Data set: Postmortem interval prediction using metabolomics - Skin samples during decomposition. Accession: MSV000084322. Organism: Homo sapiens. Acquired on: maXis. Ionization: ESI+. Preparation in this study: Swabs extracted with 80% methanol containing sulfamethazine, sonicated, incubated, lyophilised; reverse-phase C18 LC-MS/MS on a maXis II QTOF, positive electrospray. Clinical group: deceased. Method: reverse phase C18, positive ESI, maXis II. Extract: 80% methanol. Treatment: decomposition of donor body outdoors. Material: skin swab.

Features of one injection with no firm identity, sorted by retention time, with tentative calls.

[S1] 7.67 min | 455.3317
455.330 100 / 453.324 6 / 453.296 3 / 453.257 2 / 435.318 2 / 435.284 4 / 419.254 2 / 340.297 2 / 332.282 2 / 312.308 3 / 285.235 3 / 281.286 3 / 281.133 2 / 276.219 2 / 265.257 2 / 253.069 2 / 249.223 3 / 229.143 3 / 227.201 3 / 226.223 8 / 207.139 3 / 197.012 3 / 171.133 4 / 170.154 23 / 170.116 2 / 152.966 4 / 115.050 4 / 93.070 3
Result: Best ion formula, uncertain: C24H48NaO6+. Another ion of the same compound would help confirm this.

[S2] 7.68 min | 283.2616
283.263 98 = precursor / 266.254 29 / 265.253 100 = C18H33O+ (H2O lost) / 248.246 14 / 247.243 72 = C18H31+ (2 H2O lost) / 223.241 15 = C16H31+ (C2H4O2 lost) / 209.176 12 / 199.170 22 = C12H23O2+ (C6H12 lost) / 195.171 16 / 191.178 14 / 181.156 24 / 177.162 13 / 171.147 12 / 167.143 18 = C11H19O+ (C7H16O lost) / 163.144 11 / 157.123 19 = C9H17O2+ (C9H18 lost) / 153.128 22 = C10H17O+ (C8H18O lost) / 149.132 14 = C11H17+ (C7H18O2 lost) / 143.105 19 / 139.113 16 = C9H15O+ (C9H20O lost) / 129.091 13 = C7H13O2+ (C11H22 lost) / 125.093 28 / 121.105 14 / 111.117 16 = C8H15+ (C10H20O2 lost) / 109.101 17 = C8H13+ (C10H22O2 lost) / 97.106 11 / 95.086 11 = C7H11+ (C11H24O2 lost) / 85.100 12 = C6H13+ (C12H22O2 lost)
Result: C18H35O2+; most likely C18H34O2 as [M+H]+. No structure assigned. Likely class: Fatty Acyls. Confidence 0.81.

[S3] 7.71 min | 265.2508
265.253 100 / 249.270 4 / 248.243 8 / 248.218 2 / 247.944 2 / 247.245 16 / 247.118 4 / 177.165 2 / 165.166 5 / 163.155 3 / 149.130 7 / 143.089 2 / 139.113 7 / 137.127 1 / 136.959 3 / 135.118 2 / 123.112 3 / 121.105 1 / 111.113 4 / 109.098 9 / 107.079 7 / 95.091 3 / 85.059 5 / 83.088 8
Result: Ion formula C18H33O+; adduct and structure open.
